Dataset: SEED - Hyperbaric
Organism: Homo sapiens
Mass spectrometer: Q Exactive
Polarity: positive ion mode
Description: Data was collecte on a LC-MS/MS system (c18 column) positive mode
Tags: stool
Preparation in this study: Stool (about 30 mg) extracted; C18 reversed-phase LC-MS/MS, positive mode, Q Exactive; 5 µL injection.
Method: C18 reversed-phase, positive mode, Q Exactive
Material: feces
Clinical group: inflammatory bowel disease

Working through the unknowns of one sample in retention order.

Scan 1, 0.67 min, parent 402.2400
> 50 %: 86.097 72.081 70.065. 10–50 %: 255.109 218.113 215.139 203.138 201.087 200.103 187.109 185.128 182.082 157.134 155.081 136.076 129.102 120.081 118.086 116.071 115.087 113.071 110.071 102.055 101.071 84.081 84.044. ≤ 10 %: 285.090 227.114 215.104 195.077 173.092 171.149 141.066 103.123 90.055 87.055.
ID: Small ions: 173.092 C7H13N2O3+, 171.149 C9H19N2O+, 157.134 C8H17N2O+, 155.081 C7H11N2O2+, 141.066 C6H9N2O2+, 136.076 C8H10NO+, 129.102 C6H13N2O+, 120.081 C8H10N+, 118.086 C5H12NO2+, 116.071 C5H10NO2+, 115.087 C5H11N2O+, 113.071 C5H9N2O+, 110.071 C5H8N3+, 103.123 C5H15N2+, 102.055 C4H8NO2+, 101.071 C4H9N2O+, 90.055 C3H8NO2+, 87.055 C3H7N2O+, 86.097 C5H12N+, 84.081 C5H10N+, 84.044 C4H6NO+, 72.081 C4H10N+, 70.065 C4H8N+. No formula scored well. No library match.

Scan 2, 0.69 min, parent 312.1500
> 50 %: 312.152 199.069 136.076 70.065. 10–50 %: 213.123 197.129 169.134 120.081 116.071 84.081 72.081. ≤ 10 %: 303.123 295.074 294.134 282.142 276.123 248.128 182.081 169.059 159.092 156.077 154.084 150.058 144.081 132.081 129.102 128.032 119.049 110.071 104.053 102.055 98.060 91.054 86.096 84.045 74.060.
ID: Small ions: 169.134 C9H17N2O+, 144.081 C10H10N+, 129.102 C6H13N2O+, 120.081 C8H10N+, 110.071 C5H8N3+, 86.096 C5H12N+, 84.081 C5H10N+, 84.045 C4H6NO+, 72.081 C4H10N+, 70.065 C4H8N+. No formula scored well. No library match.

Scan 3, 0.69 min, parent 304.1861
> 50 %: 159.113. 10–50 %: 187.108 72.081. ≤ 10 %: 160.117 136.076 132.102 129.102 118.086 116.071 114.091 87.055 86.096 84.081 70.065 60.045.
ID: [M+H]+ of C13H25N3O5; a weak lead is Ser-Val-Val, CC(C)C(NC(=O)C(NC(=O)C(N)CO)C(C)C)C(=O)O or something close to it.
Chance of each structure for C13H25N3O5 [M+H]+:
  65% Ser-Val-Val, CC(C)C(NC(=O)C(NC(=O)C(N)CO)C(C)C)C(=O)O
  35% other
Assigned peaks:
  187.108 C8H15N2O3+
  159.113 C7H15N2O2+
  118.086 C5H12NO2+
  114.091 C6H12NO+
  87.055 C3H7N2O+
  86.096 C5H12N+
  84.081 C5H10N+
  72.081 C4H10N+
  70.065 C4H8N+
  60.045 C2H6NO+

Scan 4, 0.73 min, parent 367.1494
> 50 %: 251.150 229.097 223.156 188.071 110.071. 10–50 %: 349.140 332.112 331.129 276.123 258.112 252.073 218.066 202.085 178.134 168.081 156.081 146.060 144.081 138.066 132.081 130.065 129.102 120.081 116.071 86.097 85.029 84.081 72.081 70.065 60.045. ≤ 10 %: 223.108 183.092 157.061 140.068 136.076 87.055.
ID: C17H23N2O7+; most likely C17H22N2O7 as [M+H]+. No structure assigned.
Chance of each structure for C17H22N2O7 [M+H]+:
  9% 1-beta-D-Glucopyranosyl-L-tryptophan, NC(Cc1cn(C2OC(CO)C(O)C(O)C2O)c2ccccc12)C(=O)O
  6% Tryptophan 2-C-mannoside, NC(Cc1c(C2OC(CO)C(O)C(O)C2O)[nH]c2ccccc12)C(=O)O
  85% other
Assigned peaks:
  349.140 C17H21N2O6+ (loss of H2O)
  332.112 C17H18NO6+ (loss of H2O + NH3)
  331.129 C17H19N2O5+ (loss of 2 H2O)
  276.123 C15H18NO4+ (loss of C2H5NO3)
  258.112 C15H16NO3+
  229.097 C13H13N2O2+
  223.156 C13H21NO2+•
  223.108 C11H15N2O3+
  218.066 C8H12NO6+
  188.071 C11H10NO2+
  183.092 C12H11N2+
  168.081 C12H10N+
  157.061 C6H9N2O3+
  156.081 C11H10N+
  146.060 C9H8NO+
  144.081 C10H10N+
  136.076 C8H10NO+
  132.081 C9H10N+
  130.065 C9H8N+
  129.102 C6H13N2O+
  120.081 C8H10N+
  116.071 C5H10NO2+
  87.055 C3H7N2O+
  86.097 C5H12N+
  85.029 C4H5O2+
  84.081 C5H10N+
  72.081 C4H10N+
  70.065 C4H8N+
  60.045 C2H6NO+

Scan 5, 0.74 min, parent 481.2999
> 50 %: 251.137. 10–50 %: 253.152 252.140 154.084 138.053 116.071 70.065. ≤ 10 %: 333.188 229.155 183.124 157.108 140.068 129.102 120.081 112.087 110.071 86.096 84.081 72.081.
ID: Small ions: 116.071 C5H10NO2+, 86.096 C5H12N+, 70.065 C4H8N+. No formula scored well. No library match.

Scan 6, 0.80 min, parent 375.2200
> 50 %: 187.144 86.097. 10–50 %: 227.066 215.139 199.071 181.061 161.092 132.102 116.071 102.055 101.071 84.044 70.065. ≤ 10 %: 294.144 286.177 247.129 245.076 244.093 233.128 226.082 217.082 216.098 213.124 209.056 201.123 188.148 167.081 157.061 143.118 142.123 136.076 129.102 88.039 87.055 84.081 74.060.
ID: Small ions: 161.092 C6H13N2O3+, 143.118 C7H15N2O+, 132.102 C6H14NO2+, 116.071 C5H10NO2+, 102.055 C4H8NO2+, 101.071 C4H9N2O+, 88.039 C3H6NO2+, 87.055 C3H7N2O+, 86.097 C5H12N+, 84.081 C5H10N+, 84.044 C4H6NO+, 74.060 C3H8NO+, 70.065 C4H8N+. No formula scored well. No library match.

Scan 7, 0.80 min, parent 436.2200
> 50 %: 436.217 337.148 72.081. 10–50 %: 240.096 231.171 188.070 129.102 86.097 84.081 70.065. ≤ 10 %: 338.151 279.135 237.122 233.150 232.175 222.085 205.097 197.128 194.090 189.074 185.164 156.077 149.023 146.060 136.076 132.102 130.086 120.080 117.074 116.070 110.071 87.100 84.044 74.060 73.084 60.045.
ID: Small ions: 132.102 C6H14NO2+, 129.102 C6H13N2O+, 116.070 C5H10NO2+, 110.071 C5H8N3+, 86.097 C5H12N+, 84.081 C5H10N+, 84.044 C4H6NO+, 74.060 C3H8NO+, 72.081 C4H10N+, 70.065 C4H8N+. No formula scored well. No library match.

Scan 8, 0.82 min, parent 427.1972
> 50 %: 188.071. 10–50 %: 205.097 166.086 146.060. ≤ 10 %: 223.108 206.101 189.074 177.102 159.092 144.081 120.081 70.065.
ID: Best ion formula, uncertain: C22H27N4O5+. This ion alone may not settle the call.
Assigned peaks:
  223.108 C11H15N2O3+
  205.097 C11H13N2O2+
  188.071 C11H10NO2+
  177.102 C10H13N2O+
  166.086 C9H12NO2+
  146.060 C9H8NO+
  120.081 C8H10N+

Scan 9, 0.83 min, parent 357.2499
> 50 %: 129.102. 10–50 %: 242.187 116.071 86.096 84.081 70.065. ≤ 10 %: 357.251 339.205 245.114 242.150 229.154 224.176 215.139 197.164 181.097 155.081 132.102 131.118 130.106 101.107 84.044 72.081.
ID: [M+H]+ of C17H32N4O4; a weak lead is Lys-Leu-Pro, CC(C)CC(NC(=O)C(N)CCCCN)C(=O)N1CCCC1C(=O)O or something close to it. Likely class: Carboxylic acids and derivatives.
Chance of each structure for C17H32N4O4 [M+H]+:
  22% Lys-Leu-Pro, CC(C)CC(NC(=O)C(N)CCCCN)C(=O)N1CCCC1C(=O)O
  15% Lys-Ile-Pro, CCC(C)C(NC(=O)C(N)CCCCN)C(=O)N1CCCC1C(=O)O
  63% other
Assigned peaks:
  357.251 C17H33N4O4+ (precursor)
  242.187 C12H24N3O2+
  229.154 C11H21N2O3+
  197.164 C11H21N2O+
  155.081 C7H11N2O2+
  129.102 C6H13N2O+
  116.071 C5H10NO2+
  86.096 C5H12N+
  84.081 C5H10N+
  72.081 C4H10N+
  70.065 C4H8N+

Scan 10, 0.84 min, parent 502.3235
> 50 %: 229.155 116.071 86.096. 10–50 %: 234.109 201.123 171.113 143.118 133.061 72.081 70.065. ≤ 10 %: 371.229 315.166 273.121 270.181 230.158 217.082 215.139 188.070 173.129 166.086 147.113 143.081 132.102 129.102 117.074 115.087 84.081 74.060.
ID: Best ion formula, uncertain: C23H44N5O7+. The call may need more than this one scan.
Assigned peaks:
  371.229 C17H31N4O5+
  315.166 C13H23N4O5+
  270.181 C13H24N3O3+
  234.109 C8H16N3O5+
  229.155 C11H21N2O3+
  217.082 C8H13N2O5+
  215.139 C10H19N2O3+
  201.123 C9H17N2O3+
  188.070 C11H10NO2+
  173.129 C8H17N2O2+
  171.113 C8H15N2O2+
  166.086 C9H12NO2+
  147.113 C6H15N2O2+
  143.118 C7H15N2O+
  143.081 C6H11N2O2+
  133.061 C4H9N2O3+
  129.102 C6H13N2O+
  116.071 C5H10NO2+
  115.087 C5H11N2O+
  86.096 C5H12N+
  84.081 C5H10N+
  74.060 C3H8NO+
  72.081 C4H10N+
  70.065 C4H8N+

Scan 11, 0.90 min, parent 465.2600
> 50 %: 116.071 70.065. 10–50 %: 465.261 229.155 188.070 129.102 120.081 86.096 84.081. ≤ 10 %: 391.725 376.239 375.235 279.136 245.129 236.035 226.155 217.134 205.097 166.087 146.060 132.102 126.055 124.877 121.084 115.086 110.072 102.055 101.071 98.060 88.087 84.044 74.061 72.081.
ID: Small ions: 120.081 C8H10N+, 116.071 C5H10NO2+, 86.096 C5H12N+, 84.081 C5H10N+, 72.081 C4H10N+, 70.065 C4H8N+. No formula scored well. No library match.

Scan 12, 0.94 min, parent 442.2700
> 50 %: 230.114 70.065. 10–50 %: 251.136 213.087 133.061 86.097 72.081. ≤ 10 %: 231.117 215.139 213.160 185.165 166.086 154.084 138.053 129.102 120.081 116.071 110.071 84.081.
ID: Best ion formula, uncertain: C25H36N3O4+. The call may need more than this one scan.
Chance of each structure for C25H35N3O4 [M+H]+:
  10% O=C(CCc1ccccc1O)NCCCCNCCCNC(=O)CCc1ccccc1O (in silico)
  90% other
Assigned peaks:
  230.114 C9H16N3O4+
  215.139 C10H19N2O3+
  213.087 C9H13N2O4+
  185.165 C10H21N2O+
  133.061 C4H9N2O3+
  86.097 C5H12N+
  72.081 C4H10N+
  70.065 C4H8N+

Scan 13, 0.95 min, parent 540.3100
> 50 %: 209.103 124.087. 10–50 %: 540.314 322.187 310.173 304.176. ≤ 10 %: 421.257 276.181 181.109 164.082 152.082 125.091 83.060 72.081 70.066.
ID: C24H42N7O7+; most likely C24H41N7O7 as [M+H]+. No structure assigned. Likely class: Polypeptides.
Assigned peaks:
  540.314 C24H42N7O7+ (precursor)
  421.257 C20H33N6O4+
  209.103 C9H13N4O2+
  181.109 C8H13N4O+
  152.082 C7H10N3O+
  124.087 C6H10N3+
  70.066 C4H8N+

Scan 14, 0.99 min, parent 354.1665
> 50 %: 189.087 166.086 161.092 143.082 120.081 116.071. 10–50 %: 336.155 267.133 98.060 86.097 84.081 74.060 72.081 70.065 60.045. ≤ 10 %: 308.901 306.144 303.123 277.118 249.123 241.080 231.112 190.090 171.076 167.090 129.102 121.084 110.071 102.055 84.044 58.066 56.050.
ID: [M+H]+ of C16H23N3O6; probably Ser-Thr-Phe, CC(O)C(NC(=O)C(N)CO)C(=O)NC(Cc1ccccc1)C(=O)O or a near isomer. Likely class: Polypeptides.
Chance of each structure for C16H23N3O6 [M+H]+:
  71% Ser-Thr-Phe, CC(O)C(NC(=O)C(N)CO)C(=O)NC(Cc1ccccc1)C(=O)O
  29% other
Assigned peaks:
  336.155 C16H22N3O5+ (loss of H2O)
  277.118 C14H17N2O4+ (loss of C2H7NO2)
  267.133 C13H19N2O4+ (loss of C3H5NO2)
  249.123 C13H17N2O3+
  189.087 C7H13N2O4+
  171.076 C7H11N2O3+
  166.086 C9H12NO2+
  161.092 C6H13N2O3+
  143.082 C6H11N2O2+
  129.102 C6H13N2O+
  120.081 C8H10N+
  116.071 C5H10NO2+
  110.071 C5H8N3+
  98.060 C5H8NO+
  86.097 C5H12N+
  84.081 C5H10N+
  84.044 C4H6NO+
  74.060 C3H8NO+
  72.081 C4H10N+
  70.065 C4H8N+
  60.045 C2H6NO+
  56.050 C3H6N+

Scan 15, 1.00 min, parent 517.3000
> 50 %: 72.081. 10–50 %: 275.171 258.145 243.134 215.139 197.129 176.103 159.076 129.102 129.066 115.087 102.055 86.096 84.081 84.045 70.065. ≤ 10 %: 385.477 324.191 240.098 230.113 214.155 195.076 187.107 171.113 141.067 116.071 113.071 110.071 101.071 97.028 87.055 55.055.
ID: Small ions: 159.076 C6H11N2O3+, 129.102 C6H13N2O+, 129.066 C5H9N2O2+, 116.071 C5H10NO2+, 115.087 C5H11N2O+, 113.071 C5H9N2O+, 102.055 C4H8NO2+, 101.071 C4H9N2O+, 86.096 C5H12N+, 84.081 C5H10N+, 84.045 C4H6NO+, 72.081 C4H10N+, 70.065 C4H8N+. No formula scored well. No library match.

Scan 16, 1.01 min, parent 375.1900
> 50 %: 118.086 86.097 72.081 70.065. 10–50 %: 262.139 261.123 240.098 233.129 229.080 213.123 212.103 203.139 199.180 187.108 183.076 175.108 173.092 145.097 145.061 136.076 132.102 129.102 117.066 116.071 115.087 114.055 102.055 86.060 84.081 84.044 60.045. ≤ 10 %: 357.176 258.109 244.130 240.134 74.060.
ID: Small ions: 173.092 C7H13N2O3+, 145.097 C6H13N2O2+, 145.061 C5H9N2O3+, 136.076 C8H10NO+, 132.102 C6H14NO2+, 129.102 C6H13N2O+, 118.086 C5H12NO2+, 117.066 C4H9N2O2+, 116.071 C5H10NO2+, 115.087 C5H11N2O+, 114.055 C5H8NO2+, 102.055 C4H8NO2+, 86.097 C5H12N+, 86.060 C4H8NO+, 84.081 C5H10N+, 84.044 C4H6NO+, 74.060 C3H8NO+, 72.081 C4H10N+, 70.065 C4H8N+, 60.045 C2H6NO+. Formula candidates: C20H27N2O5+ 0.23. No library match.
